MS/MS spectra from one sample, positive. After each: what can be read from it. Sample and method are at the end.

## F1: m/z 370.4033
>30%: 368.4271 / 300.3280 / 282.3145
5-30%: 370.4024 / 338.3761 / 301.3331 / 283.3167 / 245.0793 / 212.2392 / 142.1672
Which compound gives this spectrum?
Best ion formula, uncertain: C24H52NO+. This scan alone may not settle the call. It comes off at 721 s.

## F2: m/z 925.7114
>30%: 925.7101 [C55H98NaO9+ precursor] / 908.7092 [C55H97NaO8+•] / 907.7065 [C55H96NaO8+ (H2O lost)] / 839.6268 / 838.6181 / 837.6210 [C50H86NaO8+ (C5H12O lost)]
5-30%: 683.2723 / 672.4876 / 613.4733 [C35H65O8+] / 462.3715
Identity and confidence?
Best ion formula, uncertain: C55H98NaO9+. It comes off at 661 s.

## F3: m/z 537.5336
>30%: 282.2790 [C18H36NO+]
5-30%: 299.3065 [C18H39N2O+] / 283.2819 / 281.2941
<5%: 310.3122 / 300.3070 / 284.2856
Which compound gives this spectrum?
[M+H]+ of C34H68N2O2; a weak lead is N-[2-(hexadecanoylamino)ethyl]hexadecanamide, CCCCCCCCCCCCCCCC(=O)NCCNC(=O)CCCCCCCCCCCCCCC or something close to it. Likely class: Fatty Acyls. It comes off at 623 s.
Possible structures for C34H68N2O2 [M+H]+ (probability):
N-[2-(hexadecanoylamino)ethyl]hexadecanamide, CCCCCCCCCCCCCCCC(=O)NCCNC(=O)CCCCCCCCCCCCCCC (0.68)
other (0.32)

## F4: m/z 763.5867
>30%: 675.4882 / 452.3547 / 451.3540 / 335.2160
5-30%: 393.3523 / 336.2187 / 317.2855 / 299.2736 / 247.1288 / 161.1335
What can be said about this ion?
By mass alone: 161.1335 C12H17+. It comes off at 669 s.

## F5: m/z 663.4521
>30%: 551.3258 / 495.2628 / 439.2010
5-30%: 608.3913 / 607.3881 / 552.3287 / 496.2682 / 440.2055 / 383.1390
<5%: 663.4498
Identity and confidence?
Best ion formula, uncertain: C42H64O4P+. Another ion of the same compound would help confirm this. It comes off at 613 s.

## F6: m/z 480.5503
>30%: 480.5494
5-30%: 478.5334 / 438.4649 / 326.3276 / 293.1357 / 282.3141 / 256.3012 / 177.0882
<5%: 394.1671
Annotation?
Best ion formula, uncertain: C33H70N+. This scan alone may not settle the call. It comes off at 665 s.

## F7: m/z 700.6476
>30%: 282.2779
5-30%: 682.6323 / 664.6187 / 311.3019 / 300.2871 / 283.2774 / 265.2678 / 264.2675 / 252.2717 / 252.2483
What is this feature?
The ion is C42H86NO6+. This scan alone may not settle the call. It comes off at 692 s.

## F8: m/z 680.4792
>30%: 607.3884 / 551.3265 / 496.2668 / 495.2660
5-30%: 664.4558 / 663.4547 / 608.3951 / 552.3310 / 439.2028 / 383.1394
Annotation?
Best ion formula, uncertain: C42H67NO4P+. It comes off at 613 s.

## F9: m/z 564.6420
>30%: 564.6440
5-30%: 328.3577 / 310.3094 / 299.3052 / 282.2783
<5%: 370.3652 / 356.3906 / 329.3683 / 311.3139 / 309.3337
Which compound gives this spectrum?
Best ion formula, uncertain: C39H82N+. It comes off at 694 s.

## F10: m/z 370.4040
>30%: 300.3261 [C19H42NO+ (C5H10 lost)] / 282.3156 [C19H40N+ (C5H12O lost)]
5-30%: 370.4047 [C24H52NO+ precursor] / 368.4275 / 301.3294 / 284.3360 / 283.3207 / 268.3040 / 198.2260
<5%: 212.2422
What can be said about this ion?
Best ion formula, uncertain: C24H52NO+. This scan alone may not settle the call. It comes off at 687 s.

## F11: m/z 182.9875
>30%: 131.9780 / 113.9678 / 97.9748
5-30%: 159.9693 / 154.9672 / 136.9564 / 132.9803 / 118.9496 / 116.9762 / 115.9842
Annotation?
Likely inorganic or metal-containing ion. It comes off at 753 s.

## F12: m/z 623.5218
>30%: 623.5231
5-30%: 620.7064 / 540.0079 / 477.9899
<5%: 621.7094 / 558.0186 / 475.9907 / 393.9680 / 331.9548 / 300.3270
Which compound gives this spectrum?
Likely inorganic or metal-containing ion. It comes off at 628 s.

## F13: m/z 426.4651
>30%: 356.3897 [C23H50NO+ (C5H10 lost)] / 338.3777 [C23H48N+ (C5H12O lost)] / 300.3259 [C19H42NO+ (C9H18 lost)]
5-30%: 424.4845 / 357.3942 / 339.3804 / 301.3258 / 282.3188 [C19H40N+ (C9H20O lost)] / 272.2948 [C17H38NO+ (C11H22 lost)] / 212.2408
Which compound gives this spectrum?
Best ion formula, uncertain: C28H60NO+. This scan alone may not settle the call. It comes off at 714 s.

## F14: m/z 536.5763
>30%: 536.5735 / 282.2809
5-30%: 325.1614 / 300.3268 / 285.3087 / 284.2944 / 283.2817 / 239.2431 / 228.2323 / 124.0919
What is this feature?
Formula candidates: C36H74NO+ 0.38. It comes off at 711 s.

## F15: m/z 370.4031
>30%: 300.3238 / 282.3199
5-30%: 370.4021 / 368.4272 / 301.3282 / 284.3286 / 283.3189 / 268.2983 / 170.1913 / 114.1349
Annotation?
Best ion formula, uncertain: C24H52NO+. This scan alone may not settle the call. Some main peaks are unassigned, so the spectrum may be mixed. It comes off at 722 s.

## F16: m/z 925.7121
>30%: 925.7167 [C55H98NaO9+ precursor] / 907.7037 [C55H96NaO8+ (H2O lost)] / 838.6236 / 837.6263 [C50H86NaO8+ (C5H12O lost)] / 796.6182 [C48H85NaO7+•]
5-30%: 908.7089 [C55H97NaO8+•] / 839.6370 [C50H88NaO8+ (C5H10O lost)] / 685.4962 / 613.4739 [C35H65O8+] / 335.2183
What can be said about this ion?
Best ion formula, uncertain: C55H98NaO9+. It comes off at 664 s.

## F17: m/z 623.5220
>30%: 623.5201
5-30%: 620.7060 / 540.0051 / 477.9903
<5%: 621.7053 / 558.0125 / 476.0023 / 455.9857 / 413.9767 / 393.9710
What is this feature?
Likely inorganic or metal-containing ion. It comes off at 625 s.

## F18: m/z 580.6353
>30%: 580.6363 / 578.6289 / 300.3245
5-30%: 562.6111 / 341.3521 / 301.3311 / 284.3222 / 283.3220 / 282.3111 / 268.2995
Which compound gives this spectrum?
Best ion formula, uncertain: C39H82NO+. This scan alone may not settle the call. It comes off at 707 s.

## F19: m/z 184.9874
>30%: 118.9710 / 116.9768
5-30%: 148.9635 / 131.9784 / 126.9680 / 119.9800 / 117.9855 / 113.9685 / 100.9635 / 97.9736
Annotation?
Likely inorganic or metal-containing ion. It comes off at 745 s.

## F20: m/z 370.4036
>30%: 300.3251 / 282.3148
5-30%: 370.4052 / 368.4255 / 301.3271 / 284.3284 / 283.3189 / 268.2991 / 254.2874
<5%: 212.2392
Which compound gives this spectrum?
Best ion formula, uncertain: C24H52NO+. This scan alone may not settle the call. It comes off at 684 s.

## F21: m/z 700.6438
>30%: 682.6398 [C42H84NO5+ (H2O lost)] / 300.2871 / 282.2797 [C18H36NO+] / 265.2543 [C18H33O+] / 264.2694 [C18H34N+]
5-30%: 683.6442 / 664.6179 / 283.2807 / 253.2747 / 252.2728
What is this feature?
C42H86NO6+; most likely C42H85NO6 as [M+H]+. No structure assigned. It comes off at 690 s.

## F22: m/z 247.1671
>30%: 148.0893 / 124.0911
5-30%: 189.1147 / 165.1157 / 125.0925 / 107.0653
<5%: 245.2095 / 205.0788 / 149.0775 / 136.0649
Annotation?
Best ion formula, uncertain: C12H19N6+. Another ion of the same compound would help confirm this. Some main peaks are unassigned, so the spectrum may be mixed. It comes off at 733 s.

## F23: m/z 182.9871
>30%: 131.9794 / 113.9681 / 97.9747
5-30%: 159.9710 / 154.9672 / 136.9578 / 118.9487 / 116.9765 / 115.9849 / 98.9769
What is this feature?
Likely inorganic or metal-containing ion. It comes off at 760 s.

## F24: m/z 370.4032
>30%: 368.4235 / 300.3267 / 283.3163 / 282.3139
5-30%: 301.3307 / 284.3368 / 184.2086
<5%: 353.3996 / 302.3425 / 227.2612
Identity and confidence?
Best ion formula, uncertain: C24H52NO+. This scan alone may not settle the call. It comes off at 683 s.

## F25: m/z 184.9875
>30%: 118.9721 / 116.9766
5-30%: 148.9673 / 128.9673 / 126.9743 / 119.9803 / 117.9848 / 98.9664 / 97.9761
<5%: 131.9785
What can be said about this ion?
Likely inorganic or metal-containing ion. It comes off at 742 s.

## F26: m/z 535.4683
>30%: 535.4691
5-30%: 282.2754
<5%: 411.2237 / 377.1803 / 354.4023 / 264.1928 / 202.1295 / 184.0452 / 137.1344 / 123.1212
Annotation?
Best ion formula, uncertain: C32H64NaO4+. Another ion of the same compound would help confirm this. It comes off at 646 s.

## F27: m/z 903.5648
>30%: 903.5656 [C55H75N4O7+ precursor] / 886.5672 [C55H74N4O6+•] / 607.2892 / 606.2853 [C38H40NO6+] / 521.2500 / 520.2463 [C29H34N3O6+] / 519.2427
5-30%: 548.2774 [C31H38N3O6+] / 493.2585 / 492.2491
Annotation?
Best ion formula, uncertain: C55H75N4O7+. This spectrum alone may not be enough to confirm it. It comes off at 638 s.

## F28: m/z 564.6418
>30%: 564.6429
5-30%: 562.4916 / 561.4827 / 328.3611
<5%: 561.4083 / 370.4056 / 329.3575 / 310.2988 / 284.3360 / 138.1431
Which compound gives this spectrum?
The ion is C39H82N+. This scan alone may not settle the call. It comes off at 651 s.

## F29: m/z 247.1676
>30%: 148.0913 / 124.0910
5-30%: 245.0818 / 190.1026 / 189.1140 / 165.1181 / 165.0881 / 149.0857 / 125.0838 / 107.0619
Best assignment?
Best ion formula, uncertain: C12H19N6+. Another ion of the same compound would help confirm this. Some main peaks are unassigned, so the spectrum may be mixed. It comes off at 731 s.

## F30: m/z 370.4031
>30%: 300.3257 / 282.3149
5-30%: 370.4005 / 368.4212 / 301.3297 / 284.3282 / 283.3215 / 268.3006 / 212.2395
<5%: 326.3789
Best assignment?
Best ion formula, uncertain: C24H52NO+. This scan alone may not settle the call. It comes off at 688 s.

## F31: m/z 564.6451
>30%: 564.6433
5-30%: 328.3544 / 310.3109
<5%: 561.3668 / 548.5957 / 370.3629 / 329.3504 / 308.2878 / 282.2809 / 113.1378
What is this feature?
Best ion formula, uncertain: C39H82N+. This scan alone may not settle the call. It comes off at 659 s.

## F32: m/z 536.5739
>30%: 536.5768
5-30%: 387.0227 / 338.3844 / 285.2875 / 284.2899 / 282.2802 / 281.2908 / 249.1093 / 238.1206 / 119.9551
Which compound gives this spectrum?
Best ion formula, uncertain: C36H74NO+. This scan alone may not settle the call. It comes off at 710 s.

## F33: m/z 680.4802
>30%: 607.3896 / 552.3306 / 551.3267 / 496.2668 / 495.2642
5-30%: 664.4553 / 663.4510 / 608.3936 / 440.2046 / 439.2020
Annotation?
Best ion formula, uncertain: C42H67NO4P+. This scan alone may not settle the call. It comes off at 612 s.

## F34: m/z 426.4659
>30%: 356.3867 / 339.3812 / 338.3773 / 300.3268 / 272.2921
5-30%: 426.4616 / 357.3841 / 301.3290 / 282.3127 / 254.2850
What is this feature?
Best ion formula, uncertain: C28H60NO+. This scan alone may not settle the call. It comes off at 716 s.

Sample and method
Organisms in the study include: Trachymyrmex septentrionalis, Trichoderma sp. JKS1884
Instrument: maXis
This injection: material: fungus garden; time: day 4; treatment: PBS control; extract: dichloromethane:methanol 2:1
Dataset: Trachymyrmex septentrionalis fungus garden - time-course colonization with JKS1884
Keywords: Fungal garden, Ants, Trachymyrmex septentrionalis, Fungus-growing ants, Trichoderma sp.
